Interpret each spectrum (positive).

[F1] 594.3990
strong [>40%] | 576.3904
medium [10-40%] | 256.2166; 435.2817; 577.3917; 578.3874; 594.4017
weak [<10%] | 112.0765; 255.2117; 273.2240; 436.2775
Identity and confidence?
Tentative composition C33H56NO8+. This scan alone may not settle the call. It comes off at 247 s.
Peaks:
  112.0765: C6H10NO+
  576.3904: C33H54NO7+ loss of H2O
  594.4017: C33H56NO8+ precursor

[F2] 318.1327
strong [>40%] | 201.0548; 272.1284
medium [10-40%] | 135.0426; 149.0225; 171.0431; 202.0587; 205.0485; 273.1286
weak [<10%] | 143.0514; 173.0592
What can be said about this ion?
[M+H]+ of C17H19NO5; best candidate, uncertain: Piperodione, O=C(CCC(=O)c1ccc2c(c1)OCO2)C(=O)N1CCCCC1. It comes off at 337 s.
Ranked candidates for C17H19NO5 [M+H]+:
  Piperodione, O=C(CCC(=O)c1ccc2c(c1)OCO2)C(=O)N1CCCCC1, p=54%
  CC(C)C(NC(=O)C=CC=Cc1ccc2c(c1)OCO2)C(=O)O, p=3%
  none of these, p=43%
Peaks:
  149.0225: C8H5O3+
  171.0431: C11H7O2+
  173.0592: C11H9O2+
  201.0548: C12H9O3+
  205.0485: C11H9O4+
  272.1284: C16H18NO3+ loss of CH2O2

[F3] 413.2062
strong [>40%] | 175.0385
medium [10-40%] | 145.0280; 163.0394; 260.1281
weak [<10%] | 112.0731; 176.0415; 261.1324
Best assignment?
C23H29N2O5+; most likely C23H28N2O5 as [M+H]+. No structure assigned. Likely class: Benzodioxoles. It comes off at 346 s.
Peaks:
  145.0280: C9H5O2+
  163.0394: C9H7O3+
  175.0385: C10H7O3+
  260.1281: C15H18NO3+

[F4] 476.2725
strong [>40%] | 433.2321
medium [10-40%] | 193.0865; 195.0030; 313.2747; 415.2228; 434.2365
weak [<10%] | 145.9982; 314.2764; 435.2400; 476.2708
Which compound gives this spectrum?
A weak lead: LPE 16:0, C21H44NO7P, [M+Na]+. It comes off at 418 s.
Peaks:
  145.9982: C2H6NNaO3P+
  193.0865: C11H13O3+
  195.0030: C3H9NaO6P+
  415.2228: C19H37NaO6P+ loss of C2H7NO
  433.2321: C19H39NaO7P+ loss of C2H5N
  476.2708: C21H44NNaO7P+ precursor

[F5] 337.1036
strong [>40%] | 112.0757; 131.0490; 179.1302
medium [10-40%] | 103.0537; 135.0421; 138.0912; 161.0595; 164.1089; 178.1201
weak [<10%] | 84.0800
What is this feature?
Low-mass fragments fit 138.0912 C8H12NO+, 112.0757 C6H10NO+, 103.0537 C8H7+. No formula scored well. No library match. It comes off at 420 s.

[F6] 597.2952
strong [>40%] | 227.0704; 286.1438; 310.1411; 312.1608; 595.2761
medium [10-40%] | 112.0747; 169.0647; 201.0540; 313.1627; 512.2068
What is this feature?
Ion formula C36H41N2O6+; adduct and structure open. Likely class: Benzodioxoles. It comes off at 441 s.
Peaks:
  112.0747: C6H10NO+
  169.0647: C12H9O+
  201.0540: C12H9O3+
  227.0704: C14H11O3+
  286.1438: C17H20NO3+
  310.1411: C16H22O6+•
  312.1608: C22H20N2+•
  512.2068: C31H30NO6+ loss of C5H11N

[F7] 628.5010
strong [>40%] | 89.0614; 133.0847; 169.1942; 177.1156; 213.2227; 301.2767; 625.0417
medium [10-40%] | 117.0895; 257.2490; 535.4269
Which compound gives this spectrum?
Tentative composition C32H70NO10+. It comes off at 500 s.

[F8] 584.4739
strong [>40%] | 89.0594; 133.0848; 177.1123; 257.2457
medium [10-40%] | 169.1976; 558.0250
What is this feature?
Tentative composition C30H66NO9+. This spectrum alone may not be enough to confirm it. It comes off at 502 s.
Ranked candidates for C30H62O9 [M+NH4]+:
  CCCCCCCCCCCCCCOCCOCCOCCOCCOCCOCCOCCOCCO, p=31%
  none of these, p=69%
Peaks:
  89.0594: C4H9O2+
  133.0848: C6H13O3+
  177.1123: C8H17O4+

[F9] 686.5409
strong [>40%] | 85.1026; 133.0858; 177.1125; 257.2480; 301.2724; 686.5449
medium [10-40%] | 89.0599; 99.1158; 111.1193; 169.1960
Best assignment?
Low-mass fragments fit 133.0858 C6H13O3+, 89.0599 C4H9O2+. Commonly read as 133.0858 (polyethylene glycol unit), 89.0599 (polyethylene glycol unit), though other structures fit. No formula scored well. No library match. It comes off at 513 s.

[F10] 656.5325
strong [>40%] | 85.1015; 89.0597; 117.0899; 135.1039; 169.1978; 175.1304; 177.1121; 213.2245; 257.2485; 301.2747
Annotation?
Ion formula C34H74NO10+; adduct and structure open. It comes off at 532 s.

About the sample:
Source given for the study: food metagenome
Instrument: maXis
Preparation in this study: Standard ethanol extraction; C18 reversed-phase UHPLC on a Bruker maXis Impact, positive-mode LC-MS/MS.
This injection: extract: ethanol; method: C18 RP-UHPLC, positive mode, maXis Impact
Project: GFOP - Food - Plate10 complex condiments
